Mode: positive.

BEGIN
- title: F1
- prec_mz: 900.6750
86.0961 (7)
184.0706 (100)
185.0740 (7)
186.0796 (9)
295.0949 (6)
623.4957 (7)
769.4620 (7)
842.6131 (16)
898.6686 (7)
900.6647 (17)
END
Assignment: A weak lead: PC O-46:8, C54H94NO7P, [M+H]+. This scan alone may not settle the call. Retention 8.7 min.
Annotated peaks: 86.0961 C5H12N+; 295.0949 C18H15O4+; 842.6131 C51H87O7P+•

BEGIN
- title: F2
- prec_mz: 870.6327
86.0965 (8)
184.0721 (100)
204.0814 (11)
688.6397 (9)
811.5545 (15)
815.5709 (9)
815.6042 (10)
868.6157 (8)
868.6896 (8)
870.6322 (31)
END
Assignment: Probably PC 44:7, C52H90NO8P, as [M+H-H2O]+. Retention 8.8 min.
Annotated peaks: 86.0965 C5H12N+; 811.5545 C49H80O7P+ (C3H9N lost); 870.6322 precursor

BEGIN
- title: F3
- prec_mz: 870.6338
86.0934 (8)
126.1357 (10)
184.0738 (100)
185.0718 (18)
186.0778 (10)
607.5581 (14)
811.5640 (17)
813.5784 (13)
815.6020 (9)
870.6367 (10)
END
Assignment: A weak lead: PC 44:7, C52H90NO8P, [M+H-H2O]+. Retention 8.8 min.
Annotated peaks: 607.5581 C39H75O4+; 870.6367 precursor

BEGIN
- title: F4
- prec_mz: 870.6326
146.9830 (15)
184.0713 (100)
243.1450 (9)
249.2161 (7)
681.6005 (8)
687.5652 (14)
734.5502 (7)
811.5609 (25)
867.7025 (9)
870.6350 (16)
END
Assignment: A weak lead: PC 44:7, C52H90NO8P, [M+H-H2O]+. Retention 8.8 min.
Annotated peaks: 146.9830 C4H4O4P+; 811.5609 C49H80O7P+ (C3H9N lost); 870.6350 precursor

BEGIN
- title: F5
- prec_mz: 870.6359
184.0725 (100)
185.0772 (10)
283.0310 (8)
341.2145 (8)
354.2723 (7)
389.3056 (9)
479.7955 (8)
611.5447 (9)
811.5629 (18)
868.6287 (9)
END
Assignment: A weak lead: PC 44:7, C52H90NO8P, [M+H-H2O]+. This scan alone may not settle the call. Retention 8.8 min.
Annotated peaks: 354.2723 C17H41NO4P+

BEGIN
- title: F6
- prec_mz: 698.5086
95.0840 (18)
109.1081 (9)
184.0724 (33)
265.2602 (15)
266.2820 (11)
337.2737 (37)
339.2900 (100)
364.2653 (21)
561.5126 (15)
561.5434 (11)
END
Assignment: Ion formula probably C39H73NO7P+. Retention 8.9 min.
Annotated peaks: 95.0840 C7H11+; 266.2820 C18H36N+; 337.2737 C24H35N+•; 339.2900 C24H37N+•

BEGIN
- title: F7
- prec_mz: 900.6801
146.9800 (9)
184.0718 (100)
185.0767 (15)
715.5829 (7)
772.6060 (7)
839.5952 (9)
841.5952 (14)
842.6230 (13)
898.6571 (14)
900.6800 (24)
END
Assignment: Ion C54H95NO7P+, likely [M+H]+ of C54H94NO7P; structure open. Likely class: Glycerophospholipids. Retention 8.9 min.

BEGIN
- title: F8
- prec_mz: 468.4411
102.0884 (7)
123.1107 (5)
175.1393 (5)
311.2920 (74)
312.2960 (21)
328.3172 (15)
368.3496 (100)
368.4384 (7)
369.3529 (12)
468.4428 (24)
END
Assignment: Tentatively CCCCCCCCCCCCCCCCCC(=O)OCCN1C(C)(C)CC(O)CC1(C)C or a related isomer (C29H57NO3, [M+H]+). This scan alone may not settle the call. Retention 8.9 min.
Annotated peaks: 311.2920 C20H39O2+; 328.3172 C20H42NO2+; 368.3496 C23H46NO2+
Possible structures for C29H57NO3 [M+H]+ (probability): CCCCCCCCCCCCCCCCCC(=O)OCCN1C(C)(C)CC(O)CC1(C)C: 0.69; none of these: 0.31

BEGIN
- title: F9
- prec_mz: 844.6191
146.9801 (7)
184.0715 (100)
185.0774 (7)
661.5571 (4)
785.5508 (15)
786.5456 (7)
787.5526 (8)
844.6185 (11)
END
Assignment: Ion formula probably C48H88NNaO7P+. Retention 9.0 min.
Annotated peaks: 146.9801 C2H5NaO4P+; 787.5526 C45H81NaO7P+ (C3H7N lost); 844.6185 precursor

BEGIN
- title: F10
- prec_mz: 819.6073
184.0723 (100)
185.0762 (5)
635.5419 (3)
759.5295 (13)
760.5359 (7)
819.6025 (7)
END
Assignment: Ion formula probably C48H85NO7P+. The selected precursor is its M+1 isotope peak. Retention 9.1 min.

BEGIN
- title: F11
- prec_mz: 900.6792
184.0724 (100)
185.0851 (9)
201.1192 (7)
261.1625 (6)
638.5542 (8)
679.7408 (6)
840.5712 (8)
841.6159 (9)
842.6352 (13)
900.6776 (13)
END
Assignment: A weak lead: PC O-46:8, C54H94NO7P, [M+H]+. Retention 9.1 min.
Annotated peaks: 261.1625 C20H21+; 638.5542 C39H77NO3P+; 842.6352 C51H89NO6P+ (C3H6O lost); 900.6776 precursor

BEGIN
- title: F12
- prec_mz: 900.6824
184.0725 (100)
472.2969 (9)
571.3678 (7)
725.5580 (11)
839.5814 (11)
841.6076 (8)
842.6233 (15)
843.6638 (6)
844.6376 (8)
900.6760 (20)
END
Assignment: Ion formula probably C54H95NO7P+. This scan alone may not settle the call. Retention 9.1 min.
Annotated peaks: 472.2969 C35H38N+; 571.3678 C31H56O7P+; 725.5580 C46H78O4P+; 841.6076 C51H86O7P+ (C3H9N lost); 900.6760 precursor

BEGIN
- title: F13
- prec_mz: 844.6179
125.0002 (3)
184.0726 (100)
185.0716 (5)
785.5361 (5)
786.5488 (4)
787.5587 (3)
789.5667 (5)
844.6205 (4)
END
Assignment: Ion formula probably C48H88NNaO7P+. Retention 9.3 min.
Annotated peaks: 785.5361 C45H79NaO7P+ (C3H9N lost); 844.6205 precursor

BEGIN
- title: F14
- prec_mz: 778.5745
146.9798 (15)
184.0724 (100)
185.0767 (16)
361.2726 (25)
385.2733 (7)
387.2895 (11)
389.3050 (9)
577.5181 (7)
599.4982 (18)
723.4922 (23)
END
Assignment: Ion C45H81NO7P+, likely [M+H]+ of C45H80NO7P; structure open. Retention 9.3 min.
Annotated peaks: 387.2895 C28H37N+•; 599.4982 C39H67O4+

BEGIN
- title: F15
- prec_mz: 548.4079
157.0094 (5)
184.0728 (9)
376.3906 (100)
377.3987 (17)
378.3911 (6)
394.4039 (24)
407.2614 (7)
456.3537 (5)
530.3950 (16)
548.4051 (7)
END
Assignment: Probably LPE O-24:2, C29H58NO6P, as [M+H]+. Retention 9.4 min.
Annotated peaks: 376.3906 C26H50N+; 456.3537 C26H51NO3P+ (C3H8O3 lost); 530.3950 C29H57NO5P+ (H2O lost); 548.4051 precursor

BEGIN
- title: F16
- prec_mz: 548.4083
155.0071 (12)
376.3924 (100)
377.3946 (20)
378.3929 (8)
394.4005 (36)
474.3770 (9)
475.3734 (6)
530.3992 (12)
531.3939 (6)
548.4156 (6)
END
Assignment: Probably LPE O-24:2, C29H58NO6P, as [M+H]+. Retention 9.4 min.
Annotated peaks: 376.3924 C26H50N+; 394.4005 C26H52NO+

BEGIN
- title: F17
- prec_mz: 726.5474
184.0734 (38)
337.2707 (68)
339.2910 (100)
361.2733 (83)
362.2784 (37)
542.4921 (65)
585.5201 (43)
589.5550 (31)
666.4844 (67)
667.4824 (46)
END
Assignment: Ion formula probably C41H77NO7P+. Retention 9.4 min.
Annotated peaks: 337.2707 C21H37O3+; 339.2910 C24H37N+•; 585.5201 C39H69O3+; 666.4844 C38H69NO6P+ (C3H8O lost); 667.4824 C38H70NO6P+•

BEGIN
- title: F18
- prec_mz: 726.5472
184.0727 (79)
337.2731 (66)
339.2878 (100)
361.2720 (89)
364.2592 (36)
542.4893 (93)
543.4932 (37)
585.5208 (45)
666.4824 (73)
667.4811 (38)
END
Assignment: Ion formula probably C41H77NO7P+. This scan alone may not settle the call. Retention 9.4 min.
Annotated peaks: 339.2878 C21H39O3+; 361.2720 C23H37O3+; 542.4893 C36H64NO2+; 585.5208 C39H69O3+; 666.4824 C38H69NO6P+ (C3H8O lost)

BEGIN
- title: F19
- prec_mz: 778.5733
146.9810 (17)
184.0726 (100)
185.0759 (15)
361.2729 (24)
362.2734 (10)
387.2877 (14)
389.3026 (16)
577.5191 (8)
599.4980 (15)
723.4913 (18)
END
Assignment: Ion C45H81NO7P+, likely [M+H]+ of C45H80NO7P; structure open. Retention 9.4 min.
Annotated peaks: 387.2877 C25H39O3+; 389.3026 C25H41O3+; 599.4980 C39H67O4+

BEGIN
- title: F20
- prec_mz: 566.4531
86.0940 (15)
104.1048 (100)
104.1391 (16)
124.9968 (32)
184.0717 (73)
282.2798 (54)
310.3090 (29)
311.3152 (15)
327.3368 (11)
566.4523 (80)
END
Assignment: Ion C30H65NO6P+, likely [M+H]+ of C30H64NO6P; structure open. Retention 9.4 min.
Annotated peaks: 104.1048 C5H14NO+; 310.3090 C20H40NO+; 566.4523 precursor

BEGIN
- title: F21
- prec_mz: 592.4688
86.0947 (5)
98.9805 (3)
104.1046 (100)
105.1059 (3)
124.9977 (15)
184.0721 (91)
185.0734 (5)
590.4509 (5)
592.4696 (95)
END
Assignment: Composition C32H67NO6P+; not identified further. Likely class: Glycerophospholipids. Retention 9.5 min.
Annotated peaks: 86.0947 C5H12N+; 124.9977 C2H6O4P+; 592.4696 precursor

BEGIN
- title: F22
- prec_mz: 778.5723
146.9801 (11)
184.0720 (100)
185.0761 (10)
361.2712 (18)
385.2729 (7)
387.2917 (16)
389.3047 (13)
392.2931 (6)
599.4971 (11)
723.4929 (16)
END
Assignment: Ion C45H81NO7P+, likely [M+H]+ of C45H80NO7P; structure open. Retention 9.5 min.
Annotated peaks: 361.2712 C23H37O3+; 392.2931 C27H38NO+; 599.4971 C39H67O4+

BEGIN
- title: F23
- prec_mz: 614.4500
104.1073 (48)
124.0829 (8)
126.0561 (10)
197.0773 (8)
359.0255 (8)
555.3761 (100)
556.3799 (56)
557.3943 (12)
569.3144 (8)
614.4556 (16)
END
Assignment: A weak lead: LPC O-24:1, C32H66NO6P, [M+Na]+. This scan alone may not settle the call. Retention 9.5 min.
Annotated peaks: 104.1073 C5H14NO+; 555.3761 C29H57NaO6P+ (C3H9N lost)

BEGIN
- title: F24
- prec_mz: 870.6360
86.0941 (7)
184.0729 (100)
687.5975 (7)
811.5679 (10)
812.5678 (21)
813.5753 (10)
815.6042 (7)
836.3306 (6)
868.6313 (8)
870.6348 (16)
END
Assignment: Probably PC 44:7, C52H90NO8P, as [M+H-H2O]+. Retention 9.5 min.
Annotated peaks: 812.5678 C49H81O7P+•; 813.5753 C49H82O7P+ (C3H7N lost)

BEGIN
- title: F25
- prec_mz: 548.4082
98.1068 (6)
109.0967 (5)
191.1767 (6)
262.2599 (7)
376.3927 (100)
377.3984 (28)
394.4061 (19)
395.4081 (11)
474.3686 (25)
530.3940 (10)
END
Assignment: Probably LPE O-24:2, C29H58NO6P, as [M+H]+. Retention 9.5 min.
Annotated peaks: 191.1767 C14H23+; 376.3927 C26H50N+; 474.3686 C26H53NO4P+ (C3H6O2 lost); 530.3940 C29H57NO5P+ (H2O lost)

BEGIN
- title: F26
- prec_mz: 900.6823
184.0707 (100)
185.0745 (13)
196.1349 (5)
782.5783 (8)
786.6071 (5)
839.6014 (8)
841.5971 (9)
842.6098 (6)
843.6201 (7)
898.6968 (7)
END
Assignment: A weak lead: PC O-46:8, C54H94NO7P, [M+H]+. This scan alone may not settle the call. Retention 9.7 min.
Annotated peaks: 782.5783 C48H81NO5P+; 786.6071 C48H85NO5P+; 841.5971 C51H86O7P+ (C3H9N lost); 843.6201 C51H88O7P+ (C3H7N lost)

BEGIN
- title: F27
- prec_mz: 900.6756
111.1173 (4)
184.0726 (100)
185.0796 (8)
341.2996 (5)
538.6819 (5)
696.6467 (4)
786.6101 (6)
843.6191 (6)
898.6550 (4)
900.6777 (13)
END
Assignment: A weak lead: PC O-46:8, C54H94NO7P, [M+H]+. This scan alone may not settle the call. Retention 9.7 min.
Annotated peaks: 185.0796 C9H13O4+; 341.2996 C21H41O3+; 786.6101 C48H85NO5P+; 843.6191 C51H88O7P+ (C3H7N lost); 900.6777 precursor

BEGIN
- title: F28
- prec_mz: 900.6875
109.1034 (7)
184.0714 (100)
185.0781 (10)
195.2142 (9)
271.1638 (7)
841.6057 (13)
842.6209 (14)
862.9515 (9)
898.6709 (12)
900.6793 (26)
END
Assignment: Ion formula probably C54H95NO7P+. This scan alone may not settle the call. Retention 9.7 min.
Annotated peaks: 185.0781 C9H13O4+; 271.1638 C11H28O5P+; 841.6057 C51H86O7P+ (C3H9N lost); 900.6793 precursor

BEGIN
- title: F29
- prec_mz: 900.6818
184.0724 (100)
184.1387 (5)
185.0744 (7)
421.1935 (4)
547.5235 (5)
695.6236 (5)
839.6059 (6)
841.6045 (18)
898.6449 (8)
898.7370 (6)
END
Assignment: Ion formula probably C54H95NO7P+. This scan alone may not settle the call. Retention 9.8 min.
Annotated peaks: 841.6045 C51H86O7P+ (C3H9N lost)

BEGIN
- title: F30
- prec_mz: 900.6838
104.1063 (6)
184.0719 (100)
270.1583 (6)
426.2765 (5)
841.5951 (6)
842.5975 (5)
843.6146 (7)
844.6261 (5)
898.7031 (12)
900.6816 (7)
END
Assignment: A weak lead: PC O-46:8, C54H94NO7P, [M+H]+. This scan alone may not settle the call. Retention 9.8 min.
Annotated peaks: 104.1063 C5H14NO+; 426.2765 C30H36NO+; 842.5975 C50H85NO7P+ (C4H10 lost); 843.6146 C51H88O7P+ (C3H7N lost); 900.6816 precursor

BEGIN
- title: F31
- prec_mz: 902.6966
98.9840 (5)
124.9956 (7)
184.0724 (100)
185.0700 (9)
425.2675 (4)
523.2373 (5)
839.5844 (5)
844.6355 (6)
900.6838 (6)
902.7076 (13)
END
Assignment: Ion formula probably C54H97NO7P+. Retention 9.8 min.
Annotated peaks: 98.9840 H4O4P+

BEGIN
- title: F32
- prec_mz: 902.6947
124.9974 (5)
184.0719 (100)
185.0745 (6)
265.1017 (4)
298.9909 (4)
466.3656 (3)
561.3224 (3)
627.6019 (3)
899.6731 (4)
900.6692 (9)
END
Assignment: Ion formula probably C54H97NO7P+. Retention 9.9 min.
Annotated peaks: 124.9974 C2H6O4P+

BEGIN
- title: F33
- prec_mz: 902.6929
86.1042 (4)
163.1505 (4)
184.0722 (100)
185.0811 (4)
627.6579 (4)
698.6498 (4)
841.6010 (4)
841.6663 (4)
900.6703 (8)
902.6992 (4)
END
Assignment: Ion formula probably C54H97NO7P+. Retention 10.0 min.

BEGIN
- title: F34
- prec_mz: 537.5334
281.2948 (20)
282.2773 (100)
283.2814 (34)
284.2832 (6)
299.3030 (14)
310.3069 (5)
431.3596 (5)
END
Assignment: Tentatively N-[2-(hexadecanoylamino)ethyl]hexadecanamide, CCCCCCCCCCCCCCCC(=O)NCCNC(=O)CCCCCCCCCCCCCCC or a related isomer (C34H68N2O2, [M+H]+). Retention 10.0 min.
Annotated peaks: 282.2773 C18H36NO+; 299.3030 C18H39N2O+; 310.3069 C20H40NO+
Possible structures for C34H68N2O2 [M+H]+ (probability): N-[2-(hexadecanoylamino)ethyl]hexadecanamide, CCCCCCCCCCCCCCCC(=O)NCCNC(=O)CCCCCCCCCCCCCCC: 0.67; none of these: 0.33

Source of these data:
Sample origin: Homo sapiens
Acquired on: maXis
Preparation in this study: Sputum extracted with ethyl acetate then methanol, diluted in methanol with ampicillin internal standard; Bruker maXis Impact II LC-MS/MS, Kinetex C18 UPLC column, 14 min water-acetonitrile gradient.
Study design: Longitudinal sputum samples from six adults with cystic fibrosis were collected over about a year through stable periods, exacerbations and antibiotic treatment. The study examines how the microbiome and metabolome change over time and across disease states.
Extract: ethyl acetate and methanol
Method: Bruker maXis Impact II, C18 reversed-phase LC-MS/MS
Clinical group: cystic fibrosis
Material: sputum
Data set: Longitudinal CF Sputum Samples
